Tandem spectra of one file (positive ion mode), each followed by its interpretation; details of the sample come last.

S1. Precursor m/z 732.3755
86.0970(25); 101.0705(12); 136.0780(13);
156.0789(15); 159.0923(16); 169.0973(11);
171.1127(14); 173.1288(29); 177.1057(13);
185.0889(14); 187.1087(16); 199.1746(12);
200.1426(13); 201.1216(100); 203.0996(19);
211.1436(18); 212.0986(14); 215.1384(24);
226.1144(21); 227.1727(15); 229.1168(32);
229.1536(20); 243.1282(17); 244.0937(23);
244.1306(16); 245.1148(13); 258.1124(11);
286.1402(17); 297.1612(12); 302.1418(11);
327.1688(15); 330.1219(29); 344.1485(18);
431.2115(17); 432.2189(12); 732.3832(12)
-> By mass alone: 101.0705 C4H9N2O+, 86.0970 C5H12N+. Commonly read as 86.0970 (leucine or isoleucine immonium), though other structures fit. No formula scored well. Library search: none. RT = 3.4 min

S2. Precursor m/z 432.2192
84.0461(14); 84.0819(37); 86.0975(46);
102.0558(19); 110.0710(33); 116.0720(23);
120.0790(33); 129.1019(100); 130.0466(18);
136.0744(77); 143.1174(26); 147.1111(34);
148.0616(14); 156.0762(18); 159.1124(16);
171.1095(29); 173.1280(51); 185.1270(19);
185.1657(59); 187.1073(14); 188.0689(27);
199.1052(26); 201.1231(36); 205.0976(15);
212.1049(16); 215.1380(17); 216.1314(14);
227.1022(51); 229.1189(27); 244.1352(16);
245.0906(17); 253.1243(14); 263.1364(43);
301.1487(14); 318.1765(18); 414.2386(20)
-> By mass alone: 147.1111 C6H15N2O2+, 102.0558 C4H8NO2+. No formula scored well. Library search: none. RT = 3.7 min

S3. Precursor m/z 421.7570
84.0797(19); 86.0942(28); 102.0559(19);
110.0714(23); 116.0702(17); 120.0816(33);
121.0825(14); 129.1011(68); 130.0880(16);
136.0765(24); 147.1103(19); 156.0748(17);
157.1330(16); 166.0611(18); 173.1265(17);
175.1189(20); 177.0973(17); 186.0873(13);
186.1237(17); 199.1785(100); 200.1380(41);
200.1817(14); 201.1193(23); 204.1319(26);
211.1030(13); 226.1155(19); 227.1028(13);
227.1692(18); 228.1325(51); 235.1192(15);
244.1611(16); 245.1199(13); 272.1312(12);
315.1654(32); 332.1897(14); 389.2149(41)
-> By mass alone: 120.0816 C8H10N+, 116.0702 C5H10NO2+, 84.0797 C5H10N+. Commonly read as 120.0816 (phenylalanine immonium), 84.0797 (lysine or pipecolate immonium), though other structures fit. No formula scored well. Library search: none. RT = 3.7 min

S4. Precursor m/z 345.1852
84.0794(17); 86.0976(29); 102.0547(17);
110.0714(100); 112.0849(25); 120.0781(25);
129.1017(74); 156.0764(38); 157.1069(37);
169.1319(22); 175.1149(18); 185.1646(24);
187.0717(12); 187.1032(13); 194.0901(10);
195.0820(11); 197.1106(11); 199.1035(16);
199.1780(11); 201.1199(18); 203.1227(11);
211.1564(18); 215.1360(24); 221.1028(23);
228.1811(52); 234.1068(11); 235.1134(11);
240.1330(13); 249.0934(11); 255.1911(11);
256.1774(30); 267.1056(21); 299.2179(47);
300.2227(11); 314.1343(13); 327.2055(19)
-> By mass alone: 102.0547 C4H8NO2+, 84.0794 C5H10N+. Commonly read as 84.0794 (lysine or pipecolate immonium), though other structures fit. No formula scored well. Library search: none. RT = 3.7 min

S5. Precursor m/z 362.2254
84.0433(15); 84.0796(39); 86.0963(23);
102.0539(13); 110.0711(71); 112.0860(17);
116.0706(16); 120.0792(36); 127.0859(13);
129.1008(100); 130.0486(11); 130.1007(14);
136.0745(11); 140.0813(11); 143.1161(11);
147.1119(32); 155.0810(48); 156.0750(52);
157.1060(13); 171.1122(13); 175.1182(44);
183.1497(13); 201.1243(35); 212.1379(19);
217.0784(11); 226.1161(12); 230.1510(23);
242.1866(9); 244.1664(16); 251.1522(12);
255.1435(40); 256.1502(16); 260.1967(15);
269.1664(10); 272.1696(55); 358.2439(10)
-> By mass alone: 147.1119 C6H15N2O2+, 116.0706 C5H10NO2+, 102.0539 C4H8NO2+, 86.0963 C5H12N+, 84.0796 C5H10N+. Commonly read as 86.0963 (leucine or isoleucine immonium), 84.0796 (lysine or pipecolate immonium), though other structures fit. No formula scored well. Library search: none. RT = 3.7 min

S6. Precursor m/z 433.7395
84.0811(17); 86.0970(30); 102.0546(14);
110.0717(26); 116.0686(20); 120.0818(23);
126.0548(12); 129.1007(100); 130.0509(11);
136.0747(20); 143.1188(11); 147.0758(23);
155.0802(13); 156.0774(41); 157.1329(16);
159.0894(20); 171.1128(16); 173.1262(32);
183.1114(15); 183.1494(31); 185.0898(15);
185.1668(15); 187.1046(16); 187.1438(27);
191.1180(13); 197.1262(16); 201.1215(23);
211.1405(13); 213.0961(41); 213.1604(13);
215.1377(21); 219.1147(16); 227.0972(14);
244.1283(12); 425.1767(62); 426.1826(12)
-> By mass alone: 102.0546 C4H8NO2+, 86.0970 C5H12N+, 84.0811 C5H10N+. Commonly read as 86.0970 (leucine or isoleucine immonium), 84.0811 (lysine or pipecolate immonium), though other structures fit. No formula scored well. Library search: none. RT = 3.6 min

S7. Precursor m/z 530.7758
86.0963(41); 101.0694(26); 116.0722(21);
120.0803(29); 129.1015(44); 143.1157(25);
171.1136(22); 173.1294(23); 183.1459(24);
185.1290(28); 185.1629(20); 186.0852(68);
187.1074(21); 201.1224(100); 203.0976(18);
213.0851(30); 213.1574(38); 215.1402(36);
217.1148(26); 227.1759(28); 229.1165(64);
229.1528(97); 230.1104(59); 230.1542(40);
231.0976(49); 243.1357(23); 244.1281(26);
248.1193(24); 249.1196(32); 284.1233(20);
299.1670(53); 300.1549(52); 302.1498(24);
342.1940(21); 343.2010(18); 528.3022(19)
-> By mass alone: 120.0803 C8H10N+, 101.0694 C4H9N2O+, 86.0963 C5H12N+. Commonly read as 120.0803 (phenylalanine immonium), 86.0963 (leucine or isoleucine immonium), though other structures fit. No formula scored well. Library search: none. RT = 3.6 min

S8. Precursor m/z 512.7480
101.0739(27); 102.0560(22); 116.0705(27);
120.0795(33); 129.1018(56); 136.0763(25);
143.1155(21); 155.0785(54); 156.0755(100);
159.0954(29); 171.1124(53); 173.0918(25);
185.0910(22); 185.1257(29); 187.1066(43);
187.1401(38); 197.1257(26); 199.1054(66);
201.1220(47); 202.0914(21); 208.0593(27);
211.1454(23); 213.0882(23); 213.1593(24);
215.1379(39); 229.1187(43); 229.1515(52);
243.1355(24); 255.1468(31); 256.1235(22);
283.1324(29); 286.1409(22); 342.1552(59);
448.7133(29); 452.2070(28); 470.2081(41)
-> By mass alone: 136.0763 C8H10NO+, 116.0705 C5H10NO2+. Commonly read as 136.0763 (tyrosine immonium), though other structures fit. No formula scored well. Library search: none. RT = 3.6 min

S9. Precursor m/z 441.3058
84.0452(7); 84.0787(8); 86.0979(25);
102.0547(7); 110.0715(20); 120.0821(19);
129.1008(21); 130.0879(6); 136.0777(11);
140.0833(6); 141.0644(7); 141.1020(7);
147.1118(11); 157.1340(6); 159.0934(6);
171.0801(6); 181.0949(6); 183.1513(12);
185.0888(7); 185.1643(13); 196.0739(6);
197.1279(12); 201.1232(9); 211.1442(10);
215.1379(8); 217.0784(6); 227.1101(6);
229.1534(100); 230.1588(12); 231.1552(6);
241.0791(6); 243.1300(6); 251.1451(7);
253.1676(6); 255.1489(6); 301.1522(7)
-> Ion C22H41N4O5+, likely [M+H]+ of C22H40N4O5; structure open. RT = 3.6 min.
Fragment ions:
84.0452: C4H6NO+
102.0547: C4H8NO2+
110.0715: C5H8N3+
141.0644: C6H9N2O2+
141.1020: C7H13N2O+
147.1118: C6H15N2O2+
157.1340: C8H17N2O+
171.0801: C12H11O+
185.1643: C10H21N2O+
196.0739: C13H10NO+
197.1279: C10H17N2O2+
201.1232: C9H17N2O3+
211.1442: C11H19N2O2+
215.1379: C10H19N2O3+
229.1534: C11H21N2O3+
Structure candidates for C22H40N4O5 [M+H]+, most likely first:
CCC(C)C(N)C(=O)NC(C(=O)N1CCCC1C(=O)NC(C(=O)O)C(C)CC)C(C)C (in silico) 0.07
CCC(C)C(N)C(=O)NC(C(=O)N1CCCC1C(=O)NC(CC(C)C)C(=O)O)C(C)C (in silico) 0.03
CCC(C)C(NC(=O)C1CCCN1C(=O)C(NC(=O)C(N)CC(C)C)C(C)C)C(=O)O (in silico) 0.03
something else 0.87

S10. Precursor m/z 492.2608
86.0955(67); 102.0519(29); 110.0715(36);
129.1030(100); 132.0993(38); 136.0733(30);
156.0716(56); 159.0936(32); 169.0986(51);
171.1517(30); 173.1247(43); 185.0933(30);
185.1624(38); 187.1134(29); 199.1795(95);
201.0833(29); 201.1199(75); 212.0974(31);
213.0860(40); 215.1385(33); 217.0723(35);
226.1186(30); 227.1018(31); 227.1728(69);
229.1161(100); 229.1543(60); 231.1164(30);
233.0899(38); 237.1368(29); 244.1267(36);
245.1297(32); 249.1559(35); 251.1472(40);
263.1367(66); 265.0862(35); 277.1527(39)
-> By mass alone: 86.0955 C5H12N+. Commonly read as 86.0955 (leucine or isoleucine immonium), though other structures fit. No formula scored well. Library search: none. RT = 3.6 min

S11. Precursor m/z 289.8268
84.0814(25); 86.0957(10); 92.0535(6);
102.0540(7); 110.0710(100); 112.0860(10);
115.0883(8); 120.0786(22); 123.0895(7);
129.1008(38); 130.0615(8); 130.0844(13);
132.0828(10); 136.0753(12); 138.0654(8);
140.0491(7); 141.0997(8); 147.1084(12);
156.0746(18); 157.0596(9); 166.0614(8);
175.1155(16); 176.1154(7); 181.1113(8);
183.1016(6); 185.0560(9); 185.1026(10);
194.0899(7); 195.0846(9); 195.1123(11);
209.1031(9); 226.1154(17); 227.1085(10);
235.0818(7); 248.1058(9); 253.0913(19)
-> By mass alone: 86.0957 C5H12N+, 84.0814 C5H10N+. Commonly read as 84.0814 (lysine or pipecolate immonium), though other structures fit. No formula scored well. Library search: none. RT = 3.5 min

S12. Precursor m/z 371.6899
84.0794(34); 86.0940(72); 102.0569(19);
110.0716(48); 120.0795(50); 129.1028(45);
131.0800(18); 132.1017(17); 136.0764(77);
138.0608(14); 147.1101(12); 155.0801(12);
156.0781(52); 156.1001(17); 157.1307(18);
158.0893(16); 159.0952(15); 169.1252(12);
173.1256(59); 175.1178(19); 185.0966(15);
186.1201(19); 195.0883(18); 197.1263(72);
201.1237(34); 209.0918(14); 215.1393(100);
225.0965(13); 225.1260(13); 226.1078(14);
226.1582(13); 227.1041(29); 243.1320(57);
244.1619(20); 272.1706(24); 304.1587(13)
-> By mass alone: 136.0764 C8H10NO+, 131.0800 C5H11N2O2+, 84.0794 C5H10N+. Commonly read as 136.0764 (tyrosine immonium), 84.0794 (lysine or pipecolate immonium), though other structures fit. No formula scored well. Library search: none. RT = 3.5 min

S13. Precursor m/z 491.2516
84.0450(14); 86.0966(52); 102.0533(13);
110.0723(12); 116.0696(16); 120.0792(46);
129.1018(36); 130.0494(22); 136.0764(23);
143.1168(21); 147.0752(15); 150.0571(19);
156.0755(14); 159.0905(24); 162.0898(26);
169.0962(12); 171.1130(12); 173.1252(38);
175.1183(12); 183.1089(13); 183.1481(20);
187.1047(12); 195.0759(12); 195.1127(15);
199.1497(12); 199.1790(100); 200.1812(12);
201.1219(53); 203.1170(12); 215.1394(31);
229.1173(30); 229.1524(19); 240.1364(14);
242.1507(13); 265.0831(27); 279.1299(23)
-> By mass alone: 147.0752 C5H11N2O3+, 136.0764 C8H10NO+, 130.0494 C5H8NO3+, 116.0696 C5H10NO2+, 102.0533 C4H8NO2+, 86.0966 C5H12N+, 84.0450 C4H6NO+. Commonly read as 136.0764 (tyrosine immonium), 86.0966 (leucine or isoleucine immonium), though other structures fit. No formula scored well. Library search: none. RT = 3.5 min

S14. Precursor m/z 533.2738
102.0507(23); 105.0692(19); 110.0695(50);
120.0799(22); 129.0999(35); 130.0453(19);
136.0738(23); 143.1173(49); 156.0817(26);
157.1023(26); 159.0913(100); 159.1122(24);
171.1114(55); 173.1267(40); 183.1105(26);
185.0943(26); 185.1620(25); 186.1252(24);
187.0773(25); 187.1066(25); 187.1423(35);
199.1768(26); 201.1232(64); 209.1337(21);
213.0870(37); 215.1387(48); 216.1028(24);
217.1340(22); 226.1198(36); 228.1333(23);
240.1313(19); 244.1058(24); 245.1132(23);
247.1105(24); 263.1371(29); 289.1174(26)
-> By mass alone: 120.0799 C8H10N+, 105.0692 C8H9+. Commonly read as 120.0799 (phenylalanine immonium), though other structures fit. No formula scored well. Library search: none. RT = 3.4 min

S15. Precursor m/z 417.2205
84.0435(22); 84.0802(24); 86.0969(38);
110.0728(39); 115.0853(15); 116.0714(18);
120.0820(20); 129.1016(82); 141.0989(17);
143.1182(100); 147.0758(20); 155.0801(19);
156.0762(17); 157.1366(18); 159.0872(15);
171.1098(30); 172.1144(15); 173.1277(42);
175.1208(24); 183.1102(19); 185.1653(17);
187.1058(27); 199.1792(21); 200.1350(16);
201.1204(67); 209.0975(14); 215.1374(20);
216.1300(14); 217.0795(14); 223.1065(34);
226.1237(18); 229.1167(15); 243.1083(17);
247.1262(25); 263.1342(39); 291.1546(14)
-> By mass alone: 143.1182 C7H15N2O+, 115.0853 C5H11N2O+, 86.0969 C5H12N+, 84.0802 C5H10N+. Commonly read as 86.0969 (leucine or isoleucine immonium), 84.0802 (lysine or pipecolate immonium), though other structures fit. No formula scored well. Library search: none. RT = 3.5 min

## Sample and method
Source: Mus musculus
Instrument: maXis
Background: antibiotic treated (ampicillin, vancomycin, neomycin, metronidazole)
Extract: methanol-water (7:3)
Material: duodenum
Method: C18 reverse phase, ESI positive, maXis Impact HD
Treatment: gavage of Tyrosocholic acid
Health: healthy
Data set: Antibiotic Mice All Tissue
